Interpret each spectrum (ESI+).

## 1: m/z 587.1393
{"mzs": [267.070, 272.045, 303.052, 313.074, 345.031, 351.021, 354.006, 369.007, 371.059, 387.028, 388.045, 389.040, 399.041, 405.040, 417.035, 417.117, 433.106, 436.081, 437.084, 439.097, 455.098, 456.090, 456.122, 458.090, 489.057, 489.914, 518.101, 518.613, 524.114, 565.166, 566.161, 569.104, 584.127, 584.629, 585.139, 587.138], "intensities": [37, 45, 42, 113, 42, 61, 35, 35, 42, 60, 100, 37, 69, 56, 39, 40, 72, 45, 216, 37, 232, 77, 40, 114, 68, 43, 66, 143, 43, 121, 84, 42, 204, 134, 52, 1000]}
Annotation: Composition C26H28NaO14+; not identified further. A better scan would help confirm this. Retention 2.3 min.
Peaks: 587.138 = precursor; 433.106 = C19H22NaO10+; 387.028 = C16H12NaO10+; 351.021 = C11H11O13+; 345.031 = C9H13O14+; 303.052 = C8H15O12+

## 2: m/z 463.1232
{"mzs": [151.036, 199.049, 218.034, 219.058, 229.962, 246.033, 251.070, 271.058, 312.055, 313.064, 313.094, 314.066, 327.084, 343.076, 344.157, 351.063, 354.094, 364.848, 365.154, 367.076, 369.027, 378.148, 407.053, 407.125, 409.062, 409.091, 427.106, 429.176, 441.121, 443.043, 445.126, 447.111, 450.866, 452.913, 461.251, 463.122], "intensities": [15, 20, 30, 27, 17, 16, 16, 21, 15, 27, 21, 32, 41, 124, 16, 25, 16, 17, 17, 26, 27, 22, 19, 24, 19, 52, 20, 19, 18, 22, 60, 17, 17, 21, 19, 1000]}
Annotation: Tentative composition C22H23O11+. Retention 2.5 min.

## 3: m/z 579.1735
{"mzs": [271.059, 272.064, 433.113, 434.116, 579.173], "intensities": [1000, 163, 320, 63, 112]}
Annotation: Tentatively Isorhoifolin, CC1OC(OCC2OC(Oc3cc(O)c4c(=O)cc(-c5ccc(O)cc5)oc4c3)C(O)C(O)C2O)C(O)C(O)C1O or a related isomer (C27H30O14, [M+H]+). Retention 2.6 min.
Peaks: 579.173 = precursor; 433.113 = C21H21O10+; 271.059 = C15H11O5+
Chance of each structure for C27H30O14 [M+H]+: Isorhoifolin, CC1OC(OCC2OC(Oc3cc(O)c4c(=O)cc(-c5ccc(O)cc5)oc4c3)C(O)C(O)C2O)C(O)C(O)C1O, p=0.68; other, p=0.32

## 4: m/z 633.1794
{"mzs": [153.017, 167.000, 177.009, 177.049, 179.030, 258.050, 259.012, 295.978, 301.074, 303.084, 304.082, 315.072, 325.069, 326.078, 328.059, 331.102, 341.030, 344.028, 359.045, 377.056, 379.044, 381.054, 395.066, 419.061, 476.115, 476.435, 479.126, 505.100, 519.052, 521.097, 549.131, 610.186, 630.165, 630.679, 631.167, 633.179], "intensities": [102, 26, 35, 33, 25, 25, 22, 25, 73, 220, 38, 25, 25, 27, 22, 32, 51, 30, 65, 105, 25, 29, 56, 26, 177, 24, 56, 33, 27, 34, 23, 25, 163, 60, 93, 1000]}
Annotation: Likely COc1cc(C2CC(=O)c3c(O)cc(OC4OC(CO)C(O)C(O)C4OC4OC(C)C(O)C(O)C4O)cc3O2)ccc1O or a close isomer (C28H34O15, [M+Na]+). Retention 2.8 min.
Peaks: 633.179 = precursor; 505.100 = C23H21O13+; 479.126 = C24H24NaO9+; 381.054 = C18H14NaO8+; 377.056 = C10H17O15+; 315.072 = C13H15O9+; 301.074 = C9H17O11+; 179.030 = C7H8NaO4+; 153.017 = C7H5O4+
Chance of each structure for C28H34O15 [M+Na]+: Hesperidin, COc1ccc(C2CC(=O)c3c(O)cc(OC4OC(COC5OC(C)C(O)C(O)C5O)C(O)C(O)C4O)cc3O2)cc1O, p=0.30; Neohesperidin, COc1ccc(C2CC(=O)c3c(O)cc(OC4OC(CO)C(O)C(O)C4OC4OC(C)C(O)C(O)C4O)cc3O2)cc1O, p=0.09; Clematin, COc1cc(C2CC(=O)c3c(O)cc(OC4OC(COC5OC(C)C(O)C(O)C5O)C(O)C(O)C4O)cc3O2)ccc1O, p=0.07; COc1cc(C2CC(=O)c3c(O)cc(OC4OC(CO)C(O)C(O)C4OC4OC(C)C(O)C(O)C4O)cc3O2)ccc1O, p=0.05; COc1ccc(C=CC(=O)c2c(O)cc(OC3OC(CO)C(O)C(O)C3OC3OC(C)C(O)C(O)C3O)cc2O)cc1O, p=0.04; other, p=0.45

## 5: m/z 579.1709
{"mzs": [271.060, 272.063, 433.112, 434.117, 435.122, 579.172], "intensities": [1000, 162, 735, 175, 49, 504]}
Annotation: Tentatively Isorhoifolin, CC1OC(OCC2OC(Oc3cc(O)c4c(=O)cc(-c5ccc(O)cc5)oc4c3)C(O)C(O)C2O)C(O)C(O)C1O or a related isomer (C27H30O14, [M+H]+). Retention 2.7 min.
Peaks: 579.172 = precursor; 433.112 = C21H21O10+; 271.060 = C15H11O5+
Chance of each structure for C27H30O14 [M+H]+: Isorhoifolin, CC1OC(OCC2OC(Oc3cc(O)c4c(=O)cc(-c5ccc(O)cc5)oc4c3)C(O)C(O)C2O)C(O)C(O)C1O, p=0.68; other, p=0.32

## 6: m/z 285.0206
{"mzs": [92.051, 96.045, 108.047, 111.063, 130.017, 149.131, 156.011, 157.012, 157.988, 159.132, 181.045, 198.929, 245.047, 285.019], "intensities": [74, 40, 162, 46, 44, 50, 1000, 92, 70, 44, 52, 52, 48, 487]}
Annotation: [M+H]+ of C10H9ClN4O2S, probably Sulfachloropyridazine, Nc1ccc(S(=O)(=O)Nc2ccc(Cl)nn2)cc1. Retention 2.3 min.
Peaks: 285.019 = precursor; 156.011 = C6H6NO2S+ (piece *S(=O)(=O)c1ccc(N)cc1); 130.017 = C4H5ClN3+ (piece *Nc1ccc(Cl)nn1); 96.045 = C5H6NO+
Chance of each structure for C10H9ClN4O2S [M+H]+: Sulfachloropyridazine, Nc1ccc(S(=O)(=O)Nc2ccc(Cl)nn2)cc1, p=0.89; Sulfaclozine, Nc1ccc(S(=O)(=O)Nc2cncc(Cl)n2)cc1, p=0.04; other, p=0.07

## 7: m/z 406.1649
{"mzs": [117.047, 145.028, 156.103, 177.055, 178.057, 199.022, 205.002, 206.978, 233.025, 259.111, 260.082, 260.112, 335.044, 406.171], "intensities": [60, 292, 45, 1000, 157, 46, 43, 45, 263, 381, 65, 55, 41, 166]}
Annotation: Tentative composition C24H24NO5+. A better scan would help confirm this. Retention 1.7 min.
Peaks: 259.111 = C19H15O+; 177.055 = C10H9O3+; 156.103 = C8H14NO2+; 145.028 = C9H5O2+

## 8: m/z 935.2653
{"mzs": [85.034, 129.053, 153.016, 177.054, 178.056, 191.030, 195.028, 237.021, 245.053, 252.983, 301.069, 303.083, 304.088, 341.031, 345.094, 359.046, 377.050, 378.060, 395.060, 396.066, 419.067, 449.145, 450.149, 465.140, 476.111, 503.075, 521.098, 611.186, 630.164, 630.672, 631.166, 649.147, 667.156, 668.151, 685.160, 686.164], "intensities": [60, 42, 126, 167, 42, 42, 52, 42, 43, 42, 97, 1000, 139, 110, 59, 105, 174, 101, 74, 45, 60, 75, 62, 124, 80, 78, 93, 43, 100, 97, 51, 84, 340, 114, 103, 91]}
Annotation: Tentative composition C39H51O26+. Retention 2.8 min.
Peaks: 667.156 = C22H35O23+; 649.147 = C22H33O22+; 521.098 = C16H25O19+; 395.060 = C17H15O11+; 377.050 = C17H13O10+; 345.094 = C18H17O7+; 303.083 = C16H15O6+; 301.069 = C16H13O6+; 252.983 = C6H5O11+; 237.021 = C7H9O9+; 195.028 = C9H7O5+; 177.054 = C10H9O3+; 129.053 = C6H9O3+

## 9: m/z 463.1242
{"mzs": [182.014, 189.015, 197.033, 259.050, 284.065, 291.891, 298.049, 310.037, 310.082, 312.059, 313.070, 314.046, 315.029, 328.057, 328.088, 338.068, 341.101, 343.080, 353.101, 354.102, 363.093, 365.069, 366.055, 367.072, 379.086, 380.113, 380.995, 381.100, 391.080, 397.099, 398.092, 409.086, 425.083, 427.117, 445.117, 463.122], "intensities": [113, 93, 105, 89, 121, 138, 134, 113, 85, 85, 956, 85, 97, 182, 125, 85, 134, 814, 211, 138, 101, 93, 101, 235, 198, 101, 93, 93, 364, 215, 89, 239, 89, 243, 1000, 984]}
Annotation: Composition C22H23O11+; not identified further. Retention 2.5 min.
Peaks: 463.122 = precursor; 391.080 = C22H15O7+ (loss of H8O4); 363.093 = C14H19O11+; 353.101 = C20H17O6+; 343.080 = C18H15O7+; 341.101 = C19H17O6+; 313.070 = C17H13O6+

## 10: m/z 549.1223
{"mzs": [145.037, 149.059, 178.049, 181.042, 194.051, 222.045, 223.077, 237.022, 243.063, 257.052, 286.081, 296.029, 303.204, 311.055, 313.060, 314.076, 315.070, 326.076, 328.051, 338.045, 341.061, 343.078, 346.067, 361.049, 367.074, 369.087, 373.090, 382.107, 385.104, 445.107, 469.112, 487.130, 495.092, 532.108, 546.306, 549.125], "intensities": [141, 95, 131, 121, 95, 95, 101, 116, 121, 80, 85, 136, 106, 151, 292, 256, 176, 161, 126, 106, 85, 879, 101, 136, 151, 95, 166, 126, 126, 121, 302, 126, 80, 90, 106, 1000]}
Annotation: Likely formula C25H24O14 ([M+H]+, ion C25H25O14+). A better scan would help confirm this. Retention 2.7 min.
Peaks: 549.125 = precursor; 495.092 = C25H19O11+ (loss of 3 H2O); 469.112 = C24H21O10+ (loss of CH4O4); 445.107 = C22H21O10+; 385.104 = C24H17O5+; 373.090 = C19H17O8+; 343.078 = C18H15O7+; 315.070 = C13H15O9+; 311.055 = C17H11O6+; 257.052 = C7H13O10+; 243.063 = C14H11O4+; 237.022 = C7H9O9+; 149.059 = C9H9O2+

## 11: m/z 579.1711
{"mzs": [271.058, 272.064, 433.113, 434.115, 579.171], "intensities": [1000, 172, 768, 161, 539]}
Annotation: Tentatively Isorhoifolin, CC1OC(OCC2OC(Oc3cc(O)c4c(=O)cc(-c5ccc(O)cc5)oc4c3)C(O)C(O)C2O)C(O)C(O)C1O or a related isomer (C27H30O14, [M+H]+). Retention 2.7 min.
Peaks: 579.171 = precursor; 433.113 = C21H21O10+; 271.058 = C15H11O5+
Chance of each structure for C27H30O14 [M+H]+: Isorhoifolin, CC1OC(OCC2OC(Oc3cc(O)c4c(=O)cc(-c5ccc(O)cc5)oc4c3)C(O)C(O)C2O)C(O)C(O)C1O, p=0.67; other, p=0.33

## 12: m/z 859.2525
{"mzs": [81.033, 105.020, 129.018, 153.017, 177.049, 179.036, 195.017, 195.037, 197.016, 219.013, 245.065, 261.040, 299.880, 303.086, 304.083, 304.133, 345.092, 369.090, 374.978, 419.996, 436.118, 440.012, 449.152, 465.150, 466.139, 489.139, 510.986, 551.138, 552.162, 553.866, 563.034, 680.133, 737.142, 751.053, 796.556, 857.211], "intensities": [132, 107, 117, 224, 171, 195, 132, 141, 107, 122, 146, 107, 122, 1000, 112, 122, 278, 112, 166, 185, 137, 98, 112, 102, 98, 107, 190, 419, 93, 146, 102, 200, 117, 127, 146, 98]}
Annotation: Tentative composition C37H47O23+. A better scan would help confirm this. Retention 2.5 min.
Peaks: 737.142 = C28H33O23+; 563.034 = C16H19O22+; 551.138 = C25H27O14+; 510.986 = C15H11O20+; 303.086 = C16H15O6+; 261.040 = C13H9O6+; 245.065 = C10H13O7+; 219.013 = C7H7O8+; 153.017 = C7H5O4+; 129.018 = C5H5O4+; 81.033 = C5H5O+

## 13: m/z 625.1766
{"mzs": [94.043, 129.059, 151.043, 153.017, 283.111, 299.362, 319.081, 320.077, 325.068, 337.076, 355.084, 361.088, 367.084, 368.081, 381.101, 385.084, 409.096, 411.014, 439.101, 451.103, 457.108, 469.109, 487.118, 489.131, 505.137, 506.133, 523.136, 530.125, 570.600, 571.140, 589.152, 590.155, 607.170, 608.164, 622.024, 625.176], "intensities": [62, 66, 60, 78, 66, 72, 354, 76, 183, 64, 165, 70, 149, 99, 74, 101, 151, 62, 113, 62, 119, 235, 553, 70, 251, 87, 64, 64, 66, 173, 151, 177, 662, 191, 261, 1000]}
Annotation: Composition C28H33O16+; not identified further. Retention 1.9 min.
Peaks: 625.176 = precursor; 589.152 = C28H29O14+ (loss of 2 H2O); 571.140 = C28H27O13+ (loss of 3 H2O); 487.118 = C24H23O11+; 457.108 = C23H21O10+; 451.103 = C17H23O14+; 409.096 = C15H21O13+; 385.084 = C9H21O16+; 381.101 = C14H21O12+; 367.084 = C13H19O12+; 361.088 = C18H17O8+; 355.084 = C12H19O12+; 337.076 = C12H17O11+; 325.068 = C18H13O6+; 319.081 = C16H15O7+; 283.111 = C21H15O+; 153.017 = C7H5O4+

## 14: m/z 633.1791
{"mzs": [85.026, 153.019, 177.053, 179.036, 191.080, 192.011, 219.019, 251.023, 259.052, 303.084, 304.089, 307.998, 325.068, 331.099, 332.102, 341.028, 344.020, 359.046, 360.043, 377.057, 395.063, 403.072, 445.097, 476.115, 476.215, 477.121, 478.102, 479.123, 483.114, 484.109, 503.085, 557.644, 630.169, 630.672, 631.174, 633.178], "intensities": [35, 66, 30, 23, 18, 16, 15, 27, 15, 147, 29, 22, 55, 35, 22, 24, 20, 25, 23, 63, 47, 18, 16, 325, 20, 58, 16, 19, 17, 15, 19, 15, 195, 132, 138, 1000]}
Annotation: Likely COc1cc(C2CC(=O)c3c(O)cc(OC4OC(CO)C(O)C(O)C4OC4OC(C)C(O)C(O)C4O)cc3O2)ccc1O or a close isomer (C28H34O15, [M+Na]+). Retention 2.8 min.
Peaks: 483.114 = C21H23O13+; 403.072 = C12H19O15+; 377.057 = C10H17O15+; 359.046 = C10H15O14+; 251.023 = C4H11O12+; 153.019 = C7H5O4+; 85.026 = C2H6NaO2+
Chance of each structure for C28H34O15 [M+Na]+: Hesperidin, COc1ccc(C2CC(=O)c3c(O)cc(OC4OC(COC5OC(C)C(O)C(O)C5O)C(O)C(O)C4O)cc3O2)cc1O, p=0.30; Neohesperidin, COc1ccc(C2CC(=O)c3c(O)cc(OC4OC(CO)C(O)C(O)C4OC4OC(C)C(O)C(O)C4O)cc3O2)cc1O, p=0.09; Clematin, COc1cc(C2CC(=O)c3c(O)cc(OC4OC(COC5OC(C)C(O)C(O)C5O)C(O)C(O)C4O)cc3O2)ccc1O, p=0.07; COc1cc(C2CC(=O)c3c(O)cc(OC4OC(CO)C(O)C(O)C4OC4OC(C)C(O)C(O)C4O)cc3O2)ccc1O, p=0.05; COc1ccc(C=CC(=O)c2c(O)cc(OC3OC(CO)C(O)C(O)C3OC3OC(C)C(O)C(O)C3O)cc2O)cc1O, p=0.04; other, p=0.45

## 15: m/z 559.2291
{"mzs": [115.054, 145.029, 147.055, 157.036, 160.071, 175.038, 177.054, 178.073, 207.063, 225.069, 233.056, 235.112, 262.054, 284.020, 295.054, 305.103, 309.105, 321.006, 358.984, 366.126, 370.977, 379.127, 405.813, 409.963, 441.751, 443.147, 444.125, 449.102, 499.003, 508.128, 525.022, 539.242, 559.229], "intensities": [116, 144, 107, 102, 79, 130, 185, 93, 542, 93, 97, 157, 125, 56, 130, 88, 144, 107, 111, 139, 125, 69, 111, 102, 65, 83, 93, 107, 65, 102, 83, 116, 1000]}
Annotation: Likely formula C28H34N2O10 ([M+H]+, ion C28H35N2O10+). A better scan would help confirm this. Retention 2.4 min.
Peaks: 559.229 = precursor; 444.125 = C22H22NO9+; 379.127 = C21H19N2O5+; 309.105 = C14H17N2O6+; 262.054 = C9H12NO8+; 235.112 = C17H15O+; 233.056 = C11H9N2O4+; 207.063 = C11H11O4+; 177.054 = C10H9O3+; 175.038 = C10H7O3+; 147.055 = C8H7N2O+; 145.029 = C9H5O2+; 115.054 = C9H7+
Chance of each structure for C28H34N2O10 [M+H]+: CNCCc1c[nH]c2ccc(OC3OC(COC(=O)C=Cc4cc(OC)c(O)c(OC)c4)C(O)C(O)C3O)cc12 (in silico), p=0.12; other, p=0.88

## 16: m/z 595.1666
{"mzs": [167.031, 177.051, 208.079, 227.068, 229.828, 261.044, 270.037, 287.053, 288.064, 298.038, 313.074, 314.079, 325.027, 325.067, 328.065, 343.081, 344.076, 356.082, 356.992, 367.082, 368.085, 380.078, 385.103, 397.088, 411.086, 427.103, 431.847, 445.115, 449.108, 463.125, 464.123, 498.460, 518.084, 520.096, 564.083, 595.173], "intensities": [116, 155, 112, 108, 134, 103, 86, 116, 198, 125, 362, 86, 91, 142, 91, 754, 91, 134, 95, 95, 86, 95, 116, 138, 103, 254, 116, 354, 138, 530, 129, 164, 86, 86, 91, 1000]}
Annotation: Mass differences fit C5H8O4 to 463.125, C6H10O4 to 449.108. No confident formula. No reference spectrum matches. Retention 2.5 min.

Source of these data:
Organism: Citrus sinensis
Mass spectrometer: maXis 4G
Extract: ethanol (100%)
Material: leaf
Dataset: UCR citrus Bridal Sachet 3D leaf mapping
